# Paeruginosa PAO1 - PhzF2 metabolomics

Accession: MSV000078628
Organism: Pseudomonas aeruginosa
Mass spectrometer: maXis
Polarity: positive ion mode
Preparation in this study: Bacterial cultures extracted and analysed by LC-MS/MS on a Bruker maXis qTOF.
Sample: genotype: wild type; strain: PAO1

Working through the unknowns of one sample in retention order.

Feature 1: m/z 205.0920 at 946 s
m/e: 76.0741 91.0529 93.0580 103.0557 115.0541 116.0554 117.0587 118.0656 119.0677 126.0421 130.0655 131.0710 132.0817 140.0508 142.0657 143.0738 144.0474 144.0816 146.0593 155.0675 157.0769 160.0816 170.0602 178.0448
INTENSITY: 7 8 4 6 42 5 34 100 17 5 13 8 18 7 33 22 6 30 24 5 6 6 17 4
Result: Low-mass fragments fit 144.0816 C10H10N+, 132.0817 C9H10N+, 130.0655 C9H8N+.

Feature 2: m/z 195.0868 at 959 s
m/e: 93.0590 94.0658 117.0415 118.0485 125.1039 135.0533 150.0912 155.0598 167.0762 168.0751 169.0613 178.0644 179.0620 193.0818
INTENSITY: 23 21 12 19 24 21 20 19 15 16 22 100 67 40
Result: Neutral losses: HCN to 168.0751. Low-mass fragments fit 118.0485 C4H8NO3+, 94.0658 C6H8N+.

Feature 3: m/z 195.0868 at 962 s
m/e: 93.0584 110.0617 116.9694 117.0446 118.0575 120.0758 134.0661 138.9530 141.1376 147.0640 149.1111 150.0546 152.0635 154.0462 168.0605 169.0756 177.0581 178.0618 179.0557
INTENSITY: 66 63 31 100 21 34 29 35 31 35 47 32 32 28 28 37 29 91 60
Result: Unassigned.

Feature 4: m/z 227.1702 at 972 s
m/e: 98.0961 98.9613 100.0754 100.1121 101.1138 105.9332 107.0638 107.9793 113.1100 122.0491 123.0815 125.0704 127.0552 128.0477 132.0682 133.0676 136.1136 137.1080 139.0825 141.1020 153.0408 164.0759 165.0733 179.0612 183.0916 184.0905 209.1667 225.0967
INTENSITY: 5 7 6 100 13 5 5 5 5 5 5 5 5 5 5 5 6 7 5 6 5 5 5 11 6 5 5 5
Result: Unassigned.

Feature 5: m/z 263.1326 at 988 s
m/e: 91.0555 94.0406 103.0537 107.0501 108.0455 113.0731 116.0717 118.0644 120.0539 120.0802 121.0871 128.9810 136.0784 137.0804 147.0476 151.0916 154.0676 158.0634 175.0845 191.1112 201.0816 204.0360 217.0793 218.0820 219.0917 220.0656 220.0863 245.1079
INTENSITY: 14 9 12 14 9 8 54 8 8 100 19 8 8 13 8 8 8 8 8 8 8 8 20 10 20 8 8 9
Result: Unassigned.

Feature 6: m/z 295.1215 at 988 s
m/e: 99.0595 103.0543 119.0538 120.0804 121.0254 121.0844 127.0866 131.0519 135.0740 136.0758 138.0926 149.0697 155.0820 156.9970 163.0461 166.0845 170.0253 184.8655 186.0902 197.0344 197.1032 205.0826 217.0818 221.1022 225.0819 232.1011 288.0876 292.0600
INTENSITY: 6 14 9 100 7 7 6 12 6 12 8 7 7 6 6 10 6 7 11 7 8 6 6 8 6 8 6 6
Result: Low-mass fragments fit 138.0926 C8H12NO+, 103.0543 C8H7+.

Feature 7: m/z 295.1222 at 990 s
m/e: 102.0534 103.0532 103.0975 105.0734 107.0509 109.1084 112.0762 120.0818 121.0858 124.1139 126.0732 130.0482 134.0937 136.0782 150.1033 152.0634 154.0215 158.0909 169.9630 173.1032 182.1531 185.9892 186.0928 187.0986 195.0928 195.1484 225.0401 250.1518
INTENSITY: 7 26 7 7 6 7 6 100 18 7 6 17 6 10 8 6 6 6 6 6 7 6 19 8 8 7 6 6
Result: Low-mass fragments fit 120.0818 C8H10N+, 103.0975 C3H11N4+.

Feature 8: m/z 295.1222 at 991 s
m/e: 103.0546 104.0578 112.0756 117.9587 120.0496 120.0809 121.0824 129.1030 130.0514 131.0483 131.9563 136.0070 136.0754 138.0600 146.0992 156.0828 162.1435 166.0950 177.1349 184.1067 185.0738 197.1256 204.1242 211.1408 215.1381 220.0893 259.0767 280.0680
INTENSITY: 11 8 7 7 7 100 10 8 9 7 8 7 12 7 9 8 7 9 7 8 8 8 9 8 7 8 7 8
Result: Low-mass fragments fit 120.0809 C8H10N+, 103.0546 C8H7+.

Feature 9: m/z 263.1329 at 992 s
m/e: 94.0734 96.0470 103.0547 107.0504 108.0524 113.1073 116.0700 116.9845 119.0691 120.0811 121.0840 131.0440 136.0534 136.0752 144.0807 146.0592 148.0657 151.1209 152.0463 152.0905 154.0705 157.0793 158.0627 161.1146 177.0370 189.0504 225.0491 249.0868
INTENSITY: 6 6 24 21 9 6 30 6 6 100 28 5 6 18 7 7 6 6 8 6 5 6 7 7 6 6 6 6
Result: Low-mass fragments fit 120.0811 C8H10N+, 119.0691 C5H11O3+, 116.0700 C5H10NO2+, 103.0547 C8H7+.

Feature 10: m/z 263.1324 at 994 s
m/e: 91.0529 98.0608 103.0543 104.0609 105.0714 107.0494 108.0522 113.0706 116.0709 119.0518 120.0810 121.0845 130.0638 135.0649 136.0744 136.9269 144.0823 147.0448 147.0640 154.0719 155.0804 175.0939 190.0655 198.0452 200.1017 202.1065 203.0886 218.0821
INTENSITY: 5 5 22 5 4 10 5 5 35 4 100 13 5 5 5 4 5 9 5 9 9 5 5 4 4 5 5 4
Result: Low-mass fragments fit 120.0810 C8H10N+.

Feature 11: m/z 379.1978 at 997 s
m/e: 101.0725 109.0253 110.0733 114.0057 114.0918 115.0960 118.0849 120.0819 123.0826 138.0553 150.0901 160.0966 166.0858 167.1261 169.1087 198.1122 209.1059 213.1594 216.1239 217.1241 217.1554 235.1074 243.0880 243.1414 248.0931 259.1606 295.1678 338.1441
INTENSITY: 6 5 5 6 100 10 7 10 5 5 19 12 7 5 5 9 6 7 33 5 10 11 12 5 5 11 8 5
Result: Low-mass fragments fit 118.0849 C5H12NO2+, 101.0725 C4H9N2O+.

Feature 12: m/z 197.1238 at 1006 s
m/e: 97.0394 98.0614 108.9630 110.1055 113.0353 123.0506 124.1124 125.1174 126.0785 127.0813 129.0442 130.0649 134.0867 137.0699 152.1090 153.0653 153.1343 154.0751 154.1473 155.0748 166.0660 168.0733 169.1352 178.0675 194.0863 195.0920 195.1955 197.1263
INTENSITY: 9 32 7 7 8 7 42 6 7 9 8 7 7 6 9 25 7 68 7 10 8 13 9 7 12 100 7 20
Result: Neutral losses: C3H6 to 155.0748. Low-mass fragments fit 124.1124 C8H14N+.

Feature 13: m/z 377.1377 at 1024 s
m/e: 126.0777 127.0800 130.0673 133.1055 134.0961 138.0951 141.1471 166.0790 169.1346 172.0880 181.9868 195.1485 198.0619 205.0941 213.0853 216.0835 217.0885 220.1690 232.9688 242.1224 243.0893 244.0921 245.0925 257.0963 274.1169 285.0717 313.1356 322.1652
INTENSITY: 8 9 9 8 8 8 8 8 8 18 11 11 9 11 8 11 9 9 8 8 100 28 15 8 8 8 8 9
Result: Neutral losses: C5H8O4 to 245.0925.

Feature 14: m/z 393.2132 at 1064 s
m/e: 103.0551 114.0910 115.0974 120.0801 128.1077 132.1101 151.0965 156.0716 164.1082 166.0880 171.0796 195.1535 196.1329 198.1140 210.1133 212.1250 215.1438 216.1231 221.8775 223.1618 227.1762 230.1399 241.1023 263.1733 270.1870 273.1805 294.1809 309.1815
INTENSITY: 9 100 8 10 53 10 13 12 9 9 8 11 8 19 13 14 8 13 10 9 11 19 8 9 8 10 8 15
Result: Low-mass fragments fit 103.0551 C8H7+.

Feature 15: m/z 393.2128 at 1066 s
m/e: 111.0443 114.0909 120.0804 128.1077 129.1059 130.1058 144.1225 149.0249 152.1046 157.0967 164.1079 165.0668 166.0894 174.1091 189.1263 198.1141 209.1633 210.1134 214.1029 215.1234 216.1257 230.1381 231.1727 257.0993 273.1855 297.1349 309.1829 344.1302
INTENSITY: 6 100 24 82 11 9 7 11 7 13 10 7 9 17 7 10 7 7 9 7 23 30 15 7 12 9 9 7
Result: No annotation.

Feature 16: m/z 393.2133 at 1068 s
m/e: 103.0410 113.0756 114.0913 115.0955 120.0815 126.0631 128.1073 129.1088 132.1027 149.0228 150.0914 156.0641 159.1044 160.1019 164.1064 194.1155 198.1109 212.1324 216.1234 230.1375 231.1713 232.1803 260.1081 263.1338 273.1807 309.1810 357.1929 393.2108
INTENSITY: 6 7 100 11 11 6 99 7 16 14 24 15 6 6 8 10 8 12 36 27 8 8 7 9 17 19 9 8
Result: Low-mass fragments fit 120.0815 C8H10N+.

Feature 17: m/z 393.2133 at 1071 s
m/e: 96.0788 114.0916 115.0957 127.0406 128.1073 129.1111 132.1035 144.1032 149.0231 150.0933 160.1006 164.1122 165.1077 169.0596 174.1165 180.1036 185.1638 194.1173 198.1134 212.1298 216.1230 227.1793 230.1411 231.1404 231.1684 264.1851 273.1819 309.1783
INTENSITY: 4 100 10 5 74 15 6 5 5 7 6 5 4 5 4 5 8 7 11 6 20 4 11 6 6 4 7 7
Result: Low-mass fragments fit 144.1032 C7H14NO2+, 132.1035 C6H14NO2+.

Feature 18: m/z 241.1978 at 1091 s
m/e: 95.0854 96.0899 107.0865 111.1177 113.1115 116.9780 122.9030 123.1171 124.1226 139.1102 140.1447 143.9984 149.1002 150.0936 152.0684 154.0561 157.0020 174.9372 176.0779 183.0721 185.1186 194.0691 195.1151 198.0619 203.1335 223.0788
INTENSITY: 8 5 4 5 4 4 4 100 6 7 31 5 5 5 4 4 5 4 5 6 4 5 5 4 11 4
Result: Low-mass fragments fit 123.1171 C9H15+.

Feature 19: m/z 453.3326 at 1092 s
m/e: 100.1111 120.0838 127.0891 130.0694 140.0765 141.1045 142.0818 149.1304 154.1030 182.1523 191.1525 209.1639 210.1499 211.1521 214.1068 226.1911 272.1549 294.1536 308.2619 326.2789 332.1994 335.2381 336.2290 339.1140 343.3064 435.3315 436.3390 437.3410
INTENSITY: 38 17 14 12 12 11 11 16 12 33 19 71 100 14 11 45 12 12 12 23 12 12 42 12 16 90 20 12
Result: Low-mass fragments fit 100.1111 C6H14N+.
